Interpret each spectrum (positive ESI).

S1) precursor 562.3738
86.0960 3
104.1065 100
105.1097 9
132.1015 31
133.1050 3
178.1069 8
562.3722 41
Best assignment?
Likely LDGCC 22:6, CCC=CCC=CCC=CCC=CCC=CCC=CCCC(=O)OCC(O)COC(OCC[N+](C)(C)C)C(=O)[O-] or a close isomer (C32H51NO7, [M+H]+). It comes off at 535 s.
Peaks:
- m/z 562.3722 C32H52NO7+ precursor
- m/z 178.1069 C7H16NO4+
- m/z 132.1015 C6H14NO2+
- m/z 104.1065 C5H14NO+
Ranked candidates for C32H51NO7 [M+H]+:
- LDGCC 22:6, CCC=CCC=CCC=CCC=CCC=CCC=CCCC(=O)OCC(O)COC(OCC[N+](C)(C)C)C(=O)[O-] 80%
- something else 20%

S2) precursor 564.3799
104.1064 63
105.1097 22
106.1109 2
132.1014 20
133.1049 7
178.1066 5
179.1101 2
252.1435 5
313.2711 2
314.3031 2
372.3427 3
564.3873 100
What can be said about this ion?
Tentatively LDGCC 22:6, CCC=CCC=CCC=CCC=CCC=CCC=CCCC(=O)OCC(O)COC(OCC[N+](C)(C)C)C(=O)[O-] or a related isomer (C32H51NO7, [M+H]+). The selected precursor is its M+2 isotope peak. It comes off at 537 s.

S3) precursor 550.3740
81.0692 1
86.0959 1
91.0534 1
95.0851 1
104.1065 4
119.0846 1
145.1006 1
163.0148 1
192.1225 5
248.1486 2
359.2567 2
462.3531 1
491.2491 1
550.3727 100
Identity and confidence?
Candidate ion formulas, none certain: C31H52NO7+ (91% of fragment height). Assuming C31H52NO7+: main product ions: 359.2567 C23H35O3+, 248.1486 C11H22NO5+, 192.1225 C8H18NO4+, 145.1006 C11H13+, 119.0846 C9H11+, 104.1065 C5H14NO+, 95.0851 C7H11+, 91.0534 C7H7+, 86.0959 C5H12N+, 81.0692 C6H9+. It comes off at 537 s.

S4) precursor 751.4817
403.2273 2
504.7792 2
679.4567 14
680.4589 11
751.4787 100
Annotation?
Composition C36H72NaO14+; not identified further. Another ion of the same compound would help confirm this. It comes off at 538 s.

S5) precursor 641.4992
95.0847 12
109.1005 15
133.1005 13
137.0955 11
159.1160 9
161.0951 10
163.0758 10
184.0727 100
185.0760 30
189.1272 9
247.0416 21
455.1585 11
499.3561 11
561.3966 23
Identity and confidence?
Fragments with one fitting formula: 161.0951 C11H13O+, 159.1160 C12H15+, 137.0955 C9H13O+, 133.1005 C10H13+, 109.1005 C8H13+, 95.0847 C7H11+. It comes off at 544 s.

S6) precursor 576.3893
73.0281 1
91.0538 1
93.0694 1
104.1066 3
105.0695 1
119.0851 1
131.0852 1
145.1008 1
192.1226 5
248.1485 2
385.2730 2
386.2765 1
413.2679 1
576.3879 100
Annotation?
Best ion formula, uncertain: C33H54NO7+. It comes off at 549 s.
Peaks:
- m/z 576.3879 C33H54NO7+ precursor
- m/z 413.2679 C26H37O4+
- m/z 385.2730 C25H37O3+
- m/z 248.1485 C11H22NO5+
- m/z 192.1226 C8H18NO4+
- m/z 145.1008 C11H13+
- m/z 131.0852 C10H11+
- m/z 119.0851 C9H11+
- m/z 105.0695 C8H9+
- m/z 104.1066 C5H14NO+
- m/z 93.0694 C7H9+
- m/z 91.0538 C7H7+
- m/z 73.0281 C3H5O2+

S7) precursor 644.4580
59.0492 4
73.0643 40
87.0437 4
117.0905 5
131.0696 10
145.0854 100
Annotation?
Likely formula C31H62O12 ([M+NH4]+, ion C31H66NO12+). It comes off at 549 s.
Peaks:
- m/z 145.0854 C7H13O3+
- m/z 131.0696 C6H11O3+
- m/z 117.0905 C6H13O2+
- m/z 87.0437 C4H7O2+
- m/z 73.0643 C4H9O+

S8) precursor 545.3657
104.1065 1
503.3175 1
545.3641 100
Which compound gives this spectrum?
Composition C27H54NaO9+; not identified further. Another ion of the same compound would help confirm this. It comes off at 551 s.

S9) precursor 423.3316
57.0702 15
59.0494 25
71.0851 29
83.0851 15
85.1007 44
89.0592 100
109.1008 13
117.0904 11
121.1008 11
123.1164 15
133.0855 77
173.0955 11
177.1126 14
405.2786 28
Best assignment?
Tentatively CCCCCCCCCCOCCOCCOCCOCCOCCOCCO or a related isomer (C22H46O7, [M+H]+). Likely class: Organooxygen compounds. This scan alone may not settle the call. It comes off at 553 s.
Peaks:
- m/z 173.0955 C12H13O+
- m/z 133.0855 C6H13O3+
- m/z 123.1164 C9H15+
- m/z 121.1008 C9H13+
- m/z 117.0904 C6H13O2+
- m/z 109.1008 C8H13+
- m/z 89.0592 C4H9O2+
- m/z 85.1007 C6H13+
- m/z 83.0851 C6H11+
- m/z 71.0851 C5H11+
- m/z 59.0494 C3H7O+
- m/z 57.0702 C4H9+
Ranked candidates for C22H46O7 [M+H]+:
- CCCCCCCCCCOCCOCCOCCOCCOCCOCCO 28%
- something else 72%

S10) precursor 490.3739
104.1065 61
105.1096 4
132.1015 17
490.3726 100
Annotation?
Likely LDGCC 16:0, CCCCCCCCCCCCCCCC(=O)OCC(O)COC(OCC[N+](C)(C)C)C(=O)[O-] or a close isomer (C26H51NO7, [M+H]+). It comes off at 554 s.
Peaks:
- m/z 490.3726 C26H52NO7+ precursor
- m/z 132.1015 C6H14NO2+
- m/z 104.1065 C5H14NO+
Ranked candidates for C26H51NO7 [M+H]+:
- LDGCC 16:0, CCCCCCCCCCCCCCCC(=O)OCC(O)COC(OCC[N+](C)(C)C)C(=O)[O-] 84%
- something else 16%

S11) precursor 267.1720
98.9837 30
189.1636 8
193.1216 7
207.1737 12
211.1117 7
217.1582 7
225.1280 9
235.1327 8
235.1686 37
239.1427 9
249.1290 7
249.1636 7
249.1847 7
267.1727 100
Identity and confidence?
Composition C12H28O4P+; not identified further. This scan alone may not settle the call. It comes off at 554 s.

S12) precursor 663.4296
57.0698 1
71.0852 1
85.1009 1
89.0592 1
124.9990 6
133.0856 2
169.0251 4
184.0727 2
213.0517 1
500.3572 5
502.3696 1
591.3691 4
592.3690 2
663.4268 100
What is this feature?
Best ion formula, uncertain: C32H64NaO12+. Another ion of the same compound would help confirm this. It comes off at 555 s.
Peaks:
- m/z 663.4268 C32H64NaO12+ precursor
- m/z 591.3691 C28H56NaO11+ loss of C4H8O
- m/z 184.0727 C9H12O4+•
- m/z 133.0856 C6H13O3+
- m/z 89.0592 C4H9O2+
- m/z 85.1009 C6H13+
- m/z 71.0852 C5H11+
- m/z 57.0698 C4H9+

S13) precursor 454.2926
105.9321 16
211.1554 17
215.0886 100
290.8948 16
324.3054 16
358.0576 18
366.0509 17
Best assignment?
Best ion formula, uncertain: C21H45NO7P+. This scan alone may not settle the call. It comes off at 556 s.

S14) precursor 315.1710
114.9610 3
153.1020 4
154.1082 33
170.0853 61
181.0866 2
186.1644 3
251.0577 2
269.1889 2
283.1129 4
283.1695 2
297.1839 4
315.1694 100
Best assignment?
Fragments with one fitting formula: 154.1082 C6H12N5+, 153.1020 C8H13N2O+. It comes off at 559 s.

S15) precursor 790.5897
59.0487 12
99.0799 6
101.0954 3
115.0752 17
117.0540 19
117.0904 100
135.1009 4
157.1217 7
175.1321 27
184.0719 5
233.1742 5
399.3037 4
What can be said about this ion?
Likely CC(O)COC(C)COC(C)COC(C)COC(C)COC(C)COC(C)COC(C)COC(C)COC(C)COC(C)COC(C)COC(C)CO (C39H80O14, [M+NH4]+). It comes off at 561 s.
Peaks:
- m/z 233.1742 C12H25O4+
- m/z 175.1321 C9H19O3+
- m/z 157.1217 C9H17O2+
- m/z 135.1009 C6H15O3+
- m/z 117.0904 C6H13O2+
- m/z 117.0540 C5H9O3+
- m/z 115.0752 C6H11O2+
- m/z 99.0799 C6H11O+
- m/z 59.0487 C3H7O+
Ranked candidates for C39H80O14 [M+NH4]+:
- CC(O)COC(C)COC(C)COC(C)COC(C)COC(C)COC(C)COC(C)COC(C)COC(C)COC(C)COC(C)COC(C)CO 72%
- something else 28%

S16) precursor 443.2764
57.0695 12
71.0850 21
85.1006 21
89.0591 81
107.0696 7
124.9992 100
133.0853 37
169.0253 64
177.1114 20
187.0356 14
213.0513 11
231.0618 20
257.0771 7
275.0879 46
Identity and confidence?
Tentatively CCCCCCCCCCCCOCCOCCOCCOCCOP(=O)(O)O or a related isomer (C20H43O8P, [M+H]+). It comes off at 564 s.
Peaks:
- m/z 275.0879 C8H20O8P+
- m/z 257.0771 C8H18O7P+
- m/z 231.0618 C6H16O7P+
- m/z 213.0513 C6H14O6P+
- m/z 187.0356 C4H12O6P+
- m/z 177.1114 C8H17O4+
- m/z 169.0253 C4H10O5P+
- m/z 133.0853 C6H13O3+
- m/z 124.9992 C2H6O4P+
- m/z 107.0696 C4H11O3+
- m/z 89.0591 C4H9O2+
- m/z 85.1006 C6H13+
- m/z 71.0850 C5H11+
- m/z 57.0695 C4H9+
Ranked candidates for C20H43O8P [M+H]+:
- CCCCCCCCCCCCOCCOCCOCCOCCOP(=O)(O)O 65%
- something else 35%

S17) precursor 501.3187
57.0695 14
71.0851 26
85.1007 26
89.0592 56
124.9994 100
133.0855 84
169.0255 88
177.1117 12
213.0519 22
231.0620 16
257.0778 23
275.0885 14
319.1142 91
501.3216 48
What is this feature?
Tentatively CCCCCCCCCCCCCOCCOCCOCCOCCOCCOP(=O)(O)O or a related isomer (C23H49O9P, [M+H]+). Likely class: Organic phosphoric acids and derivatives. It comes off at 565 s.
Peaks:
- m/z 501.3216 C23H50O9P+ precursor
- m/z 319.1142 C10H24O9P+
- m/z 275.0885 C8H20O8P+
- m/z 257.0778 C8H18O7P+
- m/z 231.0620 C6H16O7P+
- m/z 213.0519 C6H14O6P+
- m/z 177.1117 C8H17O4+
- m/z 169.0255 C4H10O5P+
- m/z 133.0855 C6H13O3+
- m/z 124.9994 C2H6O4P+
- m/z 89.0592 C4H9O2+
- m/z 85.1007 C6H13+
- m/z 71.0851 C5H11+
- m/z 57.0695 C4H9+
Ranked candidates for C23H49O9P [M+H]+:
- CCCCCCCCCCCCCOCCOCCOCCOCCOCCOP(=O)(O)O 21%
- something else 79%

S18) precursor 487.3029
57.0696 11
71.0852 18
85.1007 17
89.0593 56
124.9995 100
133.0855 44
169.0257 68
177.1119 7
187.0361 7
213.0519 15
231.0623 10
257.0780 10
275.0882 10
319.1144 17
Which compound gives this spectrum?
Tentatively CCCCCCCCCCCCOCCOCCOCCOCCOCCOP(=O)(O)O or a related isomer (C22H47O9P, [M+H]+). It comes off at 570 s.
Peaks:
- m/z 319.1144 C10H24O9P+
- m/z 275.0882 C8H20O8P+
- m/z 257.0780 C8H18O7P+
- m/z 231.0623 C6H16O7P+
- m/z 213.0519 C6H14O6P+
- m/z 187.0361 C4H12O6P+
- m/z 177.1119 C8H17O4+
- m/z 169.0257 C4H10O5P+
- m/z 133.0855 C6H13O3+
- m/z 124.9995 C2H6O4P+
- m/z 89.0593 C4H9O2+
- m/z 85.1007 C6H13+
- m/z 71.0852 C5H11+
- m/z 57.0696 C4H9+
Ranked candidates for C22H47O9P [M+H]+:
- CCCCCCCCCCCCOCCOCCOCCOCCOCCOP(=O)(O)O 66%
- something else 34%

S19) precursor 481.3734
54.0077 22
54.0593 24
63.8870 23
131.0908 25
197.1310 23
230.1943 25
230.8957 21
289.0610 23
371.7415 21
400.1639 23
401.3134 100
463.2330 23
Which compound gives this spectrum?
Best ion formula, uncertain: C25H53O8+. This scan alone may not settle the call. It comes off at 571 s.

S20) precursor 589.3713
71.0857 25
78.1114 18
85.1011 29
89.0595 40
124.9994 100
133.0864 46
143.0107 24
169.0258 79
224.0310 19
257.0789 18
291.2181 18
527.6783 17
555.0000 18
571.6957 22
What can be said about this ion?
Likely formula C27H57O11P ([M+H]+, ion C27H58O11P+). Likely class: Organic phosphoric acids and derivatives. This scan alone may not settle the call. It comes off at 571 s.
Peaks:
- m/z 169.0258 C4H10O5P+
- m/z 143.0107 C2H8O5P+
- m/z 124.9994 C2H6O4P+
- m/z 89.0595 C4H9O2+
- m/z 85.1011 C6H13+
- m/z 71.0857 C5H11+

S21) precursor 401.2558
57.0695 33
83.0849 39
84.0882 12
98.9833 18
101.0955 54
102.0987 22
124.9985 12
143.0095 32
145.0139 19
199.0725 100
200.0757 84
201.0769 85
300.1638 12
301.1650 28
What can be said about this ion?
Fragments with one fitting formula: 101.0955 C6H13O+, 83.0849 C6H11+, 57.0695 C4H9+. It comes off at 575 s.

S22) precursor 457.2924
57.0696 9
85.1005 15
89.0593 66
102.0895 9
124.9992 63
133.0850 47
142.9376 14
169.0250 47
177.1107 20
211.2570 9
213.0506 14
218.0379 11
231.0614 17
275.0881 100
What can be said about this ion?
Tentatively CCCCCCCCCCCCCOCCOCCOCCOCCOP(=O)(O)O or a related isomer (C21H45O8P, [M+H]+). It comes off at 581 s.
Peaks:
- m/z 275.0881 C8H20O8P+
- m/z 231.0614 C6H16O7P+
- m/z 213.0506 C6H14O6P+
- m/z 177.1107 C8H17O4+
- m/z 169.0250 C4H10O5P+
- m/z 133.0850 C6H13O3+
- m/z 124.9992 C2H6O4P+
- m/z 89.0593 C4H9O2+
- m/z 85.1005 C6H13+
- m/z 57.0696 C4H9+
Ranked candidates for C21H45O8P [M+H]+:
- CCCCCCCCCCCCCOCCOCCOCCOCCOP(=O)(O)O 32%
- CC(C)CCCCCCCCCCOCCOCCOCCOCCOP(=O)(O)O (in silico) 3%
- something else 65%

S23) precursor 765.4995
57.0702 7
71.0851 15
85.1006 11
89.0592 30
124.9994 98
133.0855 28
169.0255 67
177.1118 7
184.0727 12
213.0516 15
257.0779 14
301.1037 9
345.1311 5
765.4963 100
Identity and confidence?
Fragments with one fitting formula: 133.0855 C6H13O3+, 89.0592 C4H9O2+, 85.1006 C6H13+, 71.0851 C5H11+. It comes off at 582 s.

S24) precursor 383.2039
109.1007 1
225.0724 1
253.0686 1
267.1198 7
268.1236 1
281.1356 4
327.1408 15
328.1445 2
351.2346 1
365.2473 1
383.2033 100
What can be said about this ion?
Likely Tributyl citrate, CCCCOC(=O)CC(O)(CC(=O)OCCCC)C(=O)OCCCC (C18H32O7, [M+Na]+). It comes off at 583 s.
Peaks:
- m/z 383.2033 C18H32NaO7+ precursor
- m/z 327.1408 C14H24NaO7+ loss of C4H8
- m/z 281.1356 C13H22NaO5+
- m/z 267.1198 C12H20NaO5+
Ranked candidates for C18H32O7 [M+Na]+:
- Tributyl citrate, CCCCOC(=O)CC(O)(CC(=O)OCCCC)C(=O)OCCCC 86%
- tris(2-methylpropyl) 2-hydroxypropane-1,2,3-tricarboxylate, CC(C)COC(=O)CC(O)(CC(=O)OCC(C)C)C(=O)OCC(C)C 6%
- something else 8%

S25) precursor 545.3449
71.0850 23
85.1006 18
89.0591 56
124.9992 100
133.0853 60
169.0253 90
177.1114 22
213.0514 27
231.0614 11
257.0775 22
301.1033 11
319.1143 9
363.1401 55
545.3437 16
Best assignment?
Tentatively CCCCCCCCCCCCCOCCOCCOCCOCCOCCOCCOP(=O)(O)O or a related isomer (C25H53O10P, [M+H]+). It comes off at 583 s.
Peaks:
- m/z 545.3437 C25H54O10P+ precursor
- m/z 363.1401 C12H28O10P+
- m/z 319.1143 C10H24O9P+
- m/z 301.1033 C10H22O8P+
- m/z 257.0775 C8H18O7P+
- m/z 231.0614 C6H16O7P+
- m/z 213.0514 C6H14O6P+
- m/z 177.1114 C8H17O4+
- m/z 169.0253 C4H10O5P+
- m/z 133.0853 C6H13O3+
- m/z 124.9992 C2H6O4P+
- m/z 89.0591 C4H9O2+
- m/z 85.1006 C6H13+
- m/z 71.0850 C5H11+
Ranked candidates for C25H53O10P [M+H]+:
- CCCCCCCCCCCCCOCCOCCOCCOCCOCCOCCOP(=O)(O)O 18%
- CC(C)CCCCCCCCCCOCCOCCOCCOCCOCCOCCOP(=O)(O)O 8%
- something else 74%

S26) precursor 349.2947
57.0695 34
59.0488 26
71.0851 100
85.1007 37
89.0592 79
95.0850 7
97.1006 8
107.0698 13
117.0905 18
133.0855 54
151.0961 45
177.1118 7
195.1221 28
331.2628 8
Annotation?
Tentatively 2-[2-[2-(2-undecoxyethoxy)ethoxy]ethoxy]ethanol, CCCCCCCCCCCOCCOCCOCCOCCO or a related isomer (C19H40O5, [M+H]+). It comes off at 588 s.
Peaks:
- m/z 195.1221 C8H19O5+
- m/z 151.0961 C6H15O4+
- m/z 117.0905 C6H13O2+
- m/z 107.0698 C4H11O3+
- m/z 97.1006 C7H13+
- m/z 95.0850 C7H11+
- m/z 85.1007 C6H13+
- m/z 71.0851 C5H11+
- m/z 59.0488 C3H7O+
- m/z 57.0695 C4H9+
Ranked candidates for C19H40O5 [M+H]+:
- 2-[2-[2-(2-undecoxyethoxy)ethoxy]ethoxy]ethanol, CCCCCCCCCCCOCCOCCOCCOCCO 69%
- something else 31%

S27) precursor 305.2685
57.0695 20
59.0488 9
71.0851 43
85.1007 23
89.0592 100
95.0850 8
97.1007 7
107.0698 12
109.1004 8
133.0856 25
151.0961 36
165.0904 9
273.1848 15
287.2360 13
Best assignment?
Tentatively 2-[2-(2-undecoxyethoxy)ethoxy]ethanol, CCCCCCCCCCCOCCOCCOCCO or a related isomer (C17H36O4, [M+H]+). It comes off at 589 s.
Peaks:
- m/z 151.0961 C6H15O4+
- m/z 109.1004 C8H13+
- m/z 107.0698 C4H11O3+
- m/z 97.1007 C7H13+
- m/z 95.0850 C7H11+
- m/z 85.1007 C6H13+
- m/z 71.0851 C5H11+
- m/z 59.0488 C3H7O+
- m/z 57.0695 C4H9+
Ranked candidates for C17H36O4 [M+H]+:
- 2-[2-(2-undecoxyethoxy)ethoxy]ethanol, CCCCCCCCCCCOCCOCCOCCO 59%
- something else 41%

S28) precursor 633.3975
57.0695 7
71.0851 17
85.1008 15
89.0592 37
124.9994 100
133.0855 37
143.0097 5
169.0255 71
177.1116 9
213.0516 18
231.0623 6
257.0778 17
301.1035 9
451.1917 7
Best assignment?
Fragments with one fitting formula: 133.0855 C6H13O3+, 89.0592 C4H9O2+, 85.1008 C6H13+, 71.0851 C5H11+, 57.0695 C4H9+. Candidate ion formulas, none certain: C34H58NaO9+ (100% of fragment height). It comes off at 590 s.

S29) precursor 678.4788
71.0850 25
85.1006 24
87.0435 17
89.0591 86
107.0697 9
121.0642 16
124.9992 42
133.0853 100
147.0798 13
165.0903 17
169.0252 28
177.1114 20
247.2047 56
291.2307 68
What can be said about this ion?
Tentatively CCCCCCCCCc1ccc(OCCOCCOCCOCCOCCOCCOCCOCCOCCOCCO)cc1 or a related isomer (C35H64O11, [M+NH4]+). It comes off at 592 s.
Peaks:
- m/z 291.2307 C19H31O2+
- m/z 247.2047 C17H27O+
- m/z 177.1114 C8H17O4+
- m/z 165.0903 C10H13O2+
- m/z 147.0798 C10H11O+
- m/z 133.0853 C6H13O3+
- m/z 121.0642 C8H9O+
- m/z 107.0697 C4H11O3+
- m/z 89.0591 C4H9O2+
- m/z 87.0435 C4H7O2+
- m/z 85.1006 C6H13+
- m/z 71.0850 C5H11+
Ranked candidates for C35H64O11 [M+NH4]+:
- CCCCCCCCCc1ccc(OCCOCCOCCOCCOCCOCCOCCOCCOCCOCCO)cc1 17%
- CCCCCCC(C)(C)c1ccc(OCCOCCOCCOCCOCCOCCOCCOCCOCCOCCO)cc1 14%
- CC(C)CC(C)CC(C)c1ccc(OCCOCCOCCOCCOCCOCCOCCOCCOCCOCCO)cc1 6%
- something else 63%

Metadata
Source given for the study: environmental samples
Instrument: LTQ Orbitrap Elite
Preparation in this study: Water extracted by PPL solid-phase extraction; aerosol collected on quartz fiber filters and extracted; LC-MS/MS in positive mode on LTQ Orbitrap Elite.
Extract: PPL solid-phase extraction
Material: seawater or river water
Latitude and longitude as deposited: 32.63 N, 117.14 W
Setting: surf zone
Method: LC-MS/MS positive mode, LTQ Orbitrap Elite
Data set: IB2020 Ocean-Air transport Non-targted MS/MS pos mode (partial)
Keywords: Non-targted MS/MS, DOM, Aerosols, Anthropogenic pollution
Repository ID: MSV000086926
